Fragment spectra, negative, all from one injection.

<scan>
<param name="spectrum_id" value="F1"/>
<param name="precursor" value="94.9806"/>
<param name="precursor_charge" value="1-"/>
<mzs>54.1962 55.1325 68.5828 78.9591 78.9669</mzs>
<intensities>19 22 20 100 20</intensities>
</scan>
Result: Reads as inorganic or metal-containing ion. (p = 0.80). RT 9.2 min. Energy setting: 30.

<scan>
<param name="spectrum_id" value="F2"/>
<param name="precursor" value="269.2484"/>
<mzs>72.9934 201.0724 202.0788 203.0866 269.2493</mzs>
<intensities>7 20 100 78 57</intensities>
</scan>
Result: Tentative composition C17H33O2-. Some main peaks are unassigned, so the spectrum may be mixed. RT 9.3 min. Energy setting: 40.

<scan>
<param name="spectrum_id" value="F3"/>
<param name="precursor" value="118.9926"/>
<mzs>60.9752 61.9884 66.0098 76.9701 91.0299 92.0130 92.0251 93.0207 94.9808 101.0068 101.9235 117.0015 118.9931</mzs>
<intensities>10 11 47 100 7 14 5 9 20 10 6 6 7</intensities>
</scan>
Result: No confident formula. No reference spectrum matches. The spectrum may be mixed. RT 9.3 min. Energy setting: 40.

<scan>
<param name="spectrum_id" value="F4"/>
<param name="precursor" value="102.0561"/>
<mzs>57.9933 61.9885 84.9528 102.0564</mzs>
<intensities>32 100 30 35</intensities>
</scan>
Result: Tentative composition C4H8NO2-. Some main peaks are unassigned, so the spectrum may be mixed. The spectrum may be mixed. RT 9.4 min. Energy setting: 50.

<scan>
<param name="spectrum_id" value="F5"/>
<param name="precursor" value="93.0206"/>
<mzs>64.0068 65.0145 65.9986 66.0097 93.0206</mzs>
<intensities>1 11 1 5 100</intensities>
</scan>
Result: Ion C3HN4-, likely [M-H]- of C3H2N4; structure open. RT 9.4 min. Energy setting: 40.

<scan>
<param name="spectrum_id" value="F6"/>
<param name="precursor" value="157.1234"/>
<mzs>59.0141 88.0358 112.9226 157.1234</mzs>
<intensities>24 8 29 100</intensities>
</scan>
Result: Ion C9H17O2-, likely [M-H]- of C9H18O2; structure open. RT 9.5 min. Energy setting: 40.

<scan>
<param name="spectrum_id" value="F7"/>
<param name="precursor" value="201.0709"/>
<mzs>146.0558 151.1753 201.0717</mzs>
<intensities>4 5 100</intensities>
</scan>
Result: Tentative composition C16H9-. May be an in-source fragment. RT 9.5 min. Energy setting: 40.

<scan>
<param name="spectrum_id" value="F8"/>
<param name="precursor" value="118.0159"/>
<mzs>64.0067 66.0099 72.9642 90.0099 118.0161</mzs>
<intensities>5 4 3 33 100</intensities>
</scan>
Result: Ion C4N5-, likely [M-H]- of C4HN5; structure open. RT 9.5 min. Energy setting: 40.

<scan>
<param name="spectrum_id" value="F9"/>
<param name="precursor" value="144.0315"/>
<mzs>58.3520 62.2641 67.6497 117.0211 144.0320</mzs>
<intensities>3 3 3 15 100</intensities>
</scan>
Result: Ion C6H2N5-, likely [M-H]- of C6H3N5; structure open. A better scan would help confirm this. (p = 0.79). RT 9.5 min. Energy setting: 40.

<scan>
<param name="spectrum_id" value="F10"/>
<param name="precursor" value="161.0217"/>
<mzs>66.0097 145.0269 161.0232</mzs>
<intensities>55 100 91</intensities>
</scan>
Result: Tentative composition C5HN6O-. RT 9.5 min. Energy setting: 40.

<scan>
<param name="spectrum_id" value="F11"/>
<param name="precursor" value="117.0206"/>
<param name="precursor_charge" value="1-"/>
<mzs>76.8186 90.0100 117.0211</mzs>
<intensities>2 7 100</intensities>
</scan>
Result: Ion formula C5HN4-; adduct and structure open. A better scan would help confirm this. (p = 0.98). RT 9.5 min. Energy setting: 40.
Assigned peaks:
90.0100 C4N3- (HCN lost)
117.0211 C5HN4- (precursor)

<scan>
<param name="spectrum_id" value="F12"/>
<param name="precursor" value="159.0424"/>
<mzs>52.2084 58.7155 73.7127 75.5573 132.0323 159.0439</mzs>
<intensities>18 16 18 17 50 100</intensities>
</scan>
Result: Ion formula C6H3N6-; adduct and structure open. A better scan would help confirm this. RT 9.6 min. Energy setting: 40.

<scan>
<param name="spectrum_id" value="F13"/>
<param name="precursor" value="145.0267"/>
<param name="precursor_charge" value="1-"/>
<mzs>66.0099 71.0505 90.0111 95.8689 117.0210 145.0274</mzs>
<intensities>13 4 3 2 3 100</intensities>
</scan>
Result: Ion C5HN6-, likely [M-H]- of C5H2N6; structure open. RT 9.6 min. Energy setting: 40.

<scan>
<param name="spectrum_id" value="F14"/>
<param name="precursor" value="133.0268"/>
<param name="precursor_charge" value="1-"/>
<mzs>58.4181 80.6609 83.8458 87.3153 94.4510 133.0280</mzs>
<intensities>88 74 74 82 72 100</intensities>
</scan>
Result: Ion formula C4HN6-; adduct and structure open. May be an in-source fragment. Some main peaks are unassigned, so the spectrum may be mixed. RT 9.7 min. Energy setting: 40.

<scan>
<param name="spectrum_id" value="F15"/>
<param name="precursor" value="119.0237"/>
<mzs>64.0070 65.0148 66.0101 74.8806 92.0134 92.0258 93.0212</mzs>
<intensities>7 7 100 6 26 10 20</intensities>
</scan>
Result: Precursor loses HCN to 92.0134. No confident formula. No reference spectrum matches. RT 9.7 min. Energy setting: 40.

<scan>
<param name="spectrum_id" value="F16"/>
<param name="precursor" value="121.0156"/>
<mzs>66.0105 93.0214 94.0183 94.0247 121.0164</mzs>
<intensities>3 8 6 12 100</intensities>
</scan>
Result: Tentative composition C4HN4O-. RT 9.7 min. Energy setting: 40.

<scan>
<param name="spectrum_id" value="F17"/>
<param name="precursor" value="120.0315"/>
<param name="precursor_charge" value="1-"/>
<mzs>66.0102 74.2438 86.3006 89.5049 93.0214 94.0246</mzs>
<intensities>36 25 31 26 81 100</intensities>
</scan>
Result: Ion C4H2N5-, likely [M-H]- of C4H3N5; structure open. Some main peaks are unassigned, so the spectrum may be mixed. RT 9.7 min. Energy setting: 40.

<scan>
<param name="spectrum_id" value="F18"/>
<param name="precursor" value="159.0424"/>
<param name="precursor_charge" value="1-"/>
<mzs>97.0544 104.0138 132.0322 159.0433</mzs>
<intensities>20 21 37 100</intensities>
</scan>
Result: Tentative composition C6H3N6-. (p = 0.62). RT 9.8 min. Energy setting: 40.
Ranked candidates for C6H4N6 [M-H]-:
4-amino-2H-pyrazolo[3,4-d]pyrimidine-3-carbonitrile, N#Cc1[nH]nc2ncnc(N)c12 42%
other 58%
Assigned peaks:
104.0138 C4N4-•
159.0433 C6H3N6- (precursor)

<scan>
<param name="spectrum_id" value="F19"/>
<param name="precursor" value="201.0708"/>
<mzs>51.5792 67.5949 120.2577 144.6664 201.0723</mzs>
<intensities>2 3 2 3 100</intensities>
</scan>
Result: Tentative composition C16H9-. May be an in-source fragment. RT 9.8 min. Energy setting: 40.

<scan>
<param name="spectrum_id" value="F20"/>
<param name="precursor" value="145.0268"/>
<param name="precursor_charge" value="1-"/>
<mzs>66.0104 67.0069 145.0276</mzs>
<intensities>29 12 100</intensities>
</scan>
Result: Ion formula C5HN6-; adduct and structure open. A better scan would help confirm this. RT 9.8 min. Energy setting: 40.

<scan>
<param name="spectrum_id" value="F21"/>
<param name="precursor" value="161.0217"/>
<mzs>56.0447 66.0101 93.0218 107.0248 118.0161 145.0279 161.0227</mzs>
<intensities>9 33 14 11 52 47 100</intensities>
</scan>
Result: Precursor loses HNCO to 118.0161. Fragments with one fitting formula: 107.0248 C5H3N2O-. No confident formula. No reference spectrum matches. RT 9.8 min. Energy setting: 40.

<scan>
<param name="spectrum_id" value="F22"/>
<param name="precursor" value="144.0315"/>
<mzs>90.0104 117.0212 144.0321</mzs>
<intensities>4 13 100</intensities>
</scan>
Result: Ion C6H2N5-, likely [M-H]- of C6H3N5; structure open. (p = 1.00). RT 9.8 min. Energy setting: 40.
Ranked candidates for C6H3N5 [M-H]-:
7H-purine-6-carbonitrile, N#Cc1ncnc2nc[nH]c12 45%
other 55%
Assigned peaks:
90.0104 C4N3- (C2H2N2 lost)
144.0321 C6H2N5- (precursor)

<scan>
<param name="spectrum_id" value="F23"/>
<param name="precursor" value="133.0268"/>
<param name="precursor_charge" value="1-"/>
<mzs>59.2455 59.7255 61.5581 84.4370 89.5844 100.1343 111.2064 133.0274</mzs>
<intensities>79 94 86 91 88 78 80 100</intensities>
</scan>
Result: Ion formula C4HN6-; adduct and structure open. May be an in-source fragment. Some main peaks are unassigned, so the spectrum may be mixed. RT 9.8 min. Energy setting: 40.

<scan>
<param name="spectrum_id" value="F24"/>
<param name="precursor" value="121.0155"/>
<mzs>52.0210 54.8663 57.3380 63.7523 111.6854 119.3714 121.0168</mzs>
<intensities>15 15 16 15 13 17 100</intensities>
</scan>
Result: Tentative composition C4HN4O-. A better scan would help confirm this. RT 9.8 min. Energy setting: 40.

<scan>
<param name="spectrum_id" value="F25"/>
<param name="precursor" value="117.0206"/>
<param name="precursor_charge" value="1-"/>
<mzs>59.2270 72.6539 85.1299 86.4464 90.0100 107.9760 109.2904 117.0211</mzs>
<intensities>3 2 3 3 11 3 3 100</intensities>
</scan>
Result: Tentative composition C5HN4-. A better scan would help confirm this. RT 9.8 min. Energy setting: 40.

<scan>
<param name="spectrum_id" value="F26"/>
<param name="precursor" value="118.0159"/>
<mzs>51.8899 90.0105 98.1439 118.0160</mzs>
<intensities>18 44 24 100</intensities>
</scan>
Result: Ion formula C4N5-; adduct and structure open. A better scan would help confirm this. RT 9.9 min. Energy setting: 40.

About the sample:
MS platform: Thermo Orbitrap Exploris 120
Run type: pooled QC
Sample metadata: material: Tumor cells; chromatography: HILIC; Atlantis Premier BEH Z-HILIC Column (2.1 × 100 mm, 1.7 μm)
Study: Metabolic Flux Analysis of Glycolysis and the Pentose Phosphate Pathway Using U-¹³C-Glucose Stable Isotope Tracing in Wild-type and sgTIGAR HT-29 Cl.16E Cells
